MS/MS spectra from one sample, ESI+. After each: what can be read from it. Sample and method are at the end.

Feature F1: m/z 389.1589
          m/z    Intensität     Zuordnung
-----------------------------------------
       81.070             5       C6H9+
       83.049             6      C5H7O+
       93.070             6       C7H9+
       95.049             7      C6H7O+
       95.085            10      C7H11+
       99.044            11     C5H7O2+
      105.070             4       C8H9+
      107.085            11      C8H11+
      109.065             7      C7H9O+
      109.101             6      C8H13+
      119.085             5      C9H11+
      121.101             4      C9H13+
      123.080             6     C8H11O+
      125.096             6     C8H13O+
      133.101             4
      135.080             6     C9H11O+
      145.101             4
      149.096             7    C10H13O+
      153.091             6    C9H13O2+
      159.117             5     C12H15+
      163.112             7    C11H15O+
      165.091             4
      173.096             5    C12H13O+
      197.130             4
      200.811             4
      202.962            53  C4H4NaO6S+
      220.972           100  C4H6NaO7S+
      371.219             4
Tentative composition C16H30NaO7S+. RT = 286 s.
Candidates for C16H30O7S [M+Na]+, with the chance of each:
1,4-di(hexan-2-yloxy)-1,4-dioxobutane-2-sulfonic acid, CCCCC(C)OC(=O)CC(C(=O)OC(C)CCCC)S(=O)(=O)O (9%)
CC(C)CC(C)OC(=O)CC(C(=O)OC(C)CC(C)C)S(=O)(=O)O (5%)
none of these (86%)

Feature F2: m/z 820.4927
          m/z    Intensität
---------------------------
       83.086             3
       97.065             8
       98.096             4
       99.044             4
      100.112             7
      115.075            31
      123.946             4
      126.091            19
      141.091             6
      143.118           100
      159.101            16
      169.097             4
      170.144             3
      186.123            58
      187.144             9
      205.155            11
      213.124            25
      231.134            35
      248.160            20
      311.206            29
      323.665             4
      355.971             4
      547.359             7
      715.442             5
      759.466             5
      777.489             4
Fragments with one fitting formula: 159.101 C8H15O3+, 143.118 C7H15N2O+, 141.091 C8H13O2+, 115.075 C6H11O2+, 100.112 C6H14N+, 97.065 C6H9O+. No formula scored well. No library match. RT = 290 s

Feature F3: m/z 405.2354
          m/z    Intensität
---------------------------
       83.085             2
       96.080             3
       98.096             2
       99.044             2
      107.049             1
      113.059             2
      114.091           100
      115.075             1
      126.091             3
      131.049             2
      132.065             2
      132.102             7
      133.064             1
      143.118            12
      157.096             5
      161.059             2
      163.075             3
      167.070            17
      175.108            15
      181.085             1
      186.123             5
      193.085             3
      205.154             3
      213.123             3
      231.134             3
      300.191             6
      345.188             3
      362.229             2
Fragments with one fitting formula: 143.118 C7H15N2O+, 132.102 C6H14NO2+, 114.091 C6H12NO+. No formula scored well. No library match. RT = 185 s

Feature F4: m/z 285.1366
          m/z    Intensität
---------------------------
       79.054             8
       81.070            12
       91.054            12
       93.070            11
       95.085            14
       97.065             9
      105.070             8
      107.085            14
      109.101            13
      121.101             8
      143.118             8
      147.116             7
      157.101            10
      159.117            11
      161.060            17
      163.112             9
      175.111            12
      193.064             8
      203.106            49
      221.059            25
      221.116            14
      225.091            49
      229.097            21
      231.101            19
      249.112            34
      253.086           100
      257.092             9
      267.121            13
Fragments with one fitting formula: 159.117 C12H15+, 157.101 C12H13+, 143.118 C7H15N2O+, 121.101 C9H13+, 109.101 C8H13+, 107.085 C8H11+, 105.070 C8H9+, 97.065 C6H9O+, 95.085 C7H11+, 93.070 C7H9+, 91.054 C7H7+, 81.070 C6H9+, 79.054 C6H7+. No formula scored well. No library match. RT = 211 s

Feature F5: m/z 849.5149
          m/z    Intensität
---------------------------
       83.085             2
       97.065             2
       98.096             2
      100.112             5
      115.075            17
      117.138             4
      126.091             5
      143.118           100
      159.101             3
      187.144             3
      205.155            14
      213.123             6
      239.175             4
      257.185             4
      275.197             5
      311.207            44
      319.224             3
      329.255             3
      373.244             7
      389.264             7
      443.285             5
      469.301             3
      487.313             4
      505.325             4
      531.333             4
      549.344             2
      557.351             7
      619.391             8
Fragments with one fitting formula: 143.118 C7H15N2O+, 126.091 C7H12NO+, 115.075 C6H11O2+. No formula scored well. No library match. RT = 273 s

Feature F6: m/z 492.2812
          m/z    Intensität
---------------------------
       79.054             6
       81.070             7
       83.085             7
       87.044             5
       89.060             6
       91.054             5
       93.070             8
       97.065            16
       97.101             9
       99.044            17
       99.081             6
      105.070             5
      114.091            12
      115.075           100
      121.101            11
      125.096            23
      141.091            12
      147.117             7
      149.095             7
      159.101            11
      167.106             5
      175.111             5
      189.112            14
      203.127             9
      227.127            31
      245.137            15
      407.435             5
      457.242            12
Fragments with one fitting formula: 159.101 C8H15O3+, 147.117 C11H15+, 141.091 C8H13O2+, 125.096 C8H13O+, 121.101 C9H13+, 115.075 C6H11O2+, 114.091 C6H12NO+, 105.070 C8H9+, 99.081 C6H11O+, 99.044 C5H7O2+, 97.101 C7H13+, 97.065 C6H9O+, 93.070 C7H9+, 89.060 C4H9O2+, 83.085 C6H11+, 81.070 C6H9+, 79.054 C6H7+. Formula candidates: C23H42NO10+ (score 0.20, explains 100%). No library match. RT = 267 s

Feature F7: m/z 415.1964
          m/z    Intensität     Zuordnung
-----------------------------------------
       79.054             2
       81.070             2
       83.086             2
       93.070             2
       95.049             1
       97.065             1
       97.101             3
      106.065             3
      107.085             2
      111.080             1
      119.085             2
      121.076             2
      123.091             6    C7H11N2+
      124.075             2
      125.096             6     C8H13O+
      134.047             2
      135.080             1
      143.070             2
      149.071           100    C8H9N2O+
      149.096             2
      153.091             1
      167.081            18  C8H11N2O2+
      175.050             2
      189.112             2
      193.060             2
      195.112            78 C10H15N2O2+
      227.127             1
      415.202             4
Likely formula C21H26N4O5 ([M+H]+, ion C21H27N4O5+). Likely class: Benzene and substituted derivatives. RT = 283 s.
Candidates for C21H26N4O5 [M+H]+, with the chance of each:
CCOC(=O)Nc1cc(NC(=O)Nc2ccc(C)c(NC(=O)OCC)c2)ccc1C (11%)
CCOC(=O)Nc1ccc(C)c(NC(=O)Nc2cc(NC(=O)OCC)ccc2C)c1 (5%)
none of these (84%)

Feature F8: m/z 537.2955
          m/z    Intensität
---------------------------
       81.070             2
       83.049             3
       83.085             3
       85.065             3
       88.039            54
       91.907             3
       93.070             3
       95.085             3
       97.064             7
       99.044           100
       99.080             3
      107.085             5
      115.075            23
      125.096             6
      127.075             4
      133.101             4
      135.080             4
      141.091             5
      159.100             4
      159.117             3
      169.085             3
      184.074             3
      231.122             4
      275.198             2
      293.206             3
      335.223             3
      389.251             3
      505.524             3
Fragments with one fitting formula: 125.096 C8H13O+, 115.075 C6H11O2+, 107.085 C8H11+, 99.044 C5H7O2+, 97.064 C6H9O+, 88.039 C3H6NO2+. Formula candidates: C31H41N2O6+ (score 0.36, explains 96%). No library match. RT = 277 s

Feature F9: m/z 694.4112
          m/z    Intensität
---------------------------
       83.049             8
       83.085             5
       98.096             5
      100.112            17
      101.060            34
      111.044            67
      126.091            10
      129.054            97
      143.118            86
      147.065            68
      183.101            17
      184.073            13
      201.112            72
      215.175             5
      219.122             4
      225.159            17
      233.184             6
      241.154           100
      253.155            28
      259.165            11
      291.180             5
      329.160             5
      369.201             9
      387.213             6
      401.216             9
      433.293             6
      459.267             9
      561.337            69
Fragments with one fitting formula: 147.065 C6H11O4+, 143.118 C7H15N2O+, 129.054 C6H9O3+, 126.091 C7H12NO+, 111.044 C6H7O2+, 101.060 C5H9O2+, 100.112 C6H14N+, 83.049 C5H7O+. No formula scored well. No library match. RT = 283 s

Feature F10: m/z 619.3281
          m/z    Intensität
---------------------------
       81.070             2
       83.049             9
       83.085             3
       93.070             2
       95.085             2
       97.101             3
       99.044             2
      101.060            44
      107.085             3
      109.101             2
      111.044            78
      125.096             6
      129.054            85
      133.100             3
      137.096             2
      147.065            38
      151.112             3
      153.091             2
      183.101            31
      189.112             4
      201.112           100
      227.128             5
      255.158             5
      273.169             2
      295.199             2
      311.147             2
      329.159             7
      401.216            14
Formula candidates: C34H51O8S+ (score 0.54, explains 98%). If right, neutral C34H50O8S, [M+H]+. If C34H51O8S+: fragments: 401.216 C20H33O8+, 329.159 C16H25O7+, 255.158 C14H23O4+, 227.128 C12H19O4+, 201.112 C10H17O4+, 183.101 C10H15O3+, 147.065 C6H11O4+, 129.054 C6H9O3+, 125.096 C8H13O+, 111.044 C6H7O2+, 101.060 C5H9O2+, 83.049 C5H7O+. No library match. RT = 297 s

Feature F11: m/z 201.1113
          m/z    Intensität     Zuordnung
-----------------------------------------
       75.100             5
       81.070            15       C6H9+
       83.049            26      C5H7O+
       93.069             7       C7H9+
       95.085             9      C7H11+
      101.060            73     C5H9O2+
      105.070            22       C8H9+
      107.085             7      C8H11+
      109.065             8      C7H9O+
      109.100            13      C8H13+
      111.044            78     C6H7O2+
      119.086            11      C9H11+
      121.101             7      C9H13+
      129.054            52     C6H9O3+
      131.085            25
      141.069             7
      142.077             9
      143.085            10
      145.101            42
      147.065            23    C6H11O4+
      157.101            11
      159.080             9
      159.117           100
      173.096            15
      173.132            15
      183.101            10   C10H15O3+
      183.117            23
      201.111            24 C10H17O4+ precursor
Composition C10H17O4+; not identified further. Possibly formed in the source. RT = 246 s

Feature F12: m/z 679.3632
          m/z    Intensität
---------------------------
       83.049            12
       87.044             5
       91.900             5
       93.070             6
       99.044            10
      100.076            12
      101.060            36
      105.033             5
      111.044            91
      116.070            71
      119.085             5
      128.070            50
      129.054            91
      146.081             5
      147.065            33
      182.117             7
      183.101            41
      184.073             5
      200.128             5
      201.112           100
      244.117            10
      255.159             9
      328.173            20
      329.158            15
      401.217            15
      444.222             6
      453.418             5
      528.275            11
Fragments with one fitting formula: 147.065 C6H11O4+, 129.054 C6H9O3+, 128.070 C6H10NO2+, 119.085 C9H11+, 116.070 C5H10NO2+, 111.044 C6H7O2+, 101.060 C5H9O2+, 100.076 C5H10NO+, 99.044 C5H7O2+, 93.070 C7H9+, 83.049 C5H7O+. Formula candidates: C31H55N2O14+ (score 0.45, explains 100%). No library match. RT = 301 s

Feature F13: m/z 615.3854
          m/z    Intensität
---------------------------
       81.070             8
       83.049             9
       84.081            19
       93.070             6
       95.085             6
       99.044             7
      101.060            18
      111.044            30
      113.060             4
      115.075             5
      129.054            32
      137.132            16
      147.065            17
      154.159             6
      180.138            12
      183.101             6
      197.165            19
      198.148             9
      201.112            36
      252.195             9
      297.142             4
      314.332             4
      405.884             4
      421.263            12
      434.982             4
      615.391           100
Fragments with one fitting formula: 154.159 C10H20N+, 137.132 C10H17+, 129.054 C6H9O3+, 115.075 C6H11O2+, 113.060 C6H9O2+, 111.044 C6H7O2+, 101.060 C5H9O2+, 99.044 C5H7O2+, 95.085 C7H11+, 93.070 C7H9+, 84.081 C5H10N+, 83.049 C5H7O+, 81.070 C6H9+. Formula candidates: C31H55N2O10+ (score 0.09, explains 95%). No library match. RT = 257 s

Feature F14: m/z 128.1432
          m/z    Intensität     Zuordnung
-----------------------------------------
       82.014             1
       82.065             2
       83.086            24      C6H11+
       86.060             1
       86.096             3     C5H12N+
       86.993             1
      100.024             2
      100.075             4
      105.003             2
      110.032             1
      110.060             1
      111.044             1
      111.091             1
      118.035             1
      128.143           100 C8H18N+ precursor
Likely formula C8H17N ([M+H]+, ion C8H18N+). Likely class: Organonitrogen compounds. RT = 31 s

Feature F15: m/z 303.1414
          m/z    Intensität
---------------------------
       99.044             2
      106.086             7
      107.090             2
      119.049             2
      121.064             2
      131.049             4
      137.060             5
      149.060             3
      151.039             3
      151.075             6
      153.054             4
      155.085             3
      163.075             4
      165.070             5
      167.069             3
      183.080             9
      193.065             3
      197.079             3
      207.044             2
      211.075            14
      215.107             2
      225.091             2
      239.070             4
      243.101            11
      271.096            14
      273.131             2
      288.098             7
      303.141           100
Tentative composition C12H24NaO7+. Another ion of the same compound would help confirm this. RT = 125 s

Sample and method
Study organism: Homo sapiens
Acquired on: Q Exactive
Sample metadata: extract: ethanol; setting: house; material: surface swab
Title: Homechem LCMS data
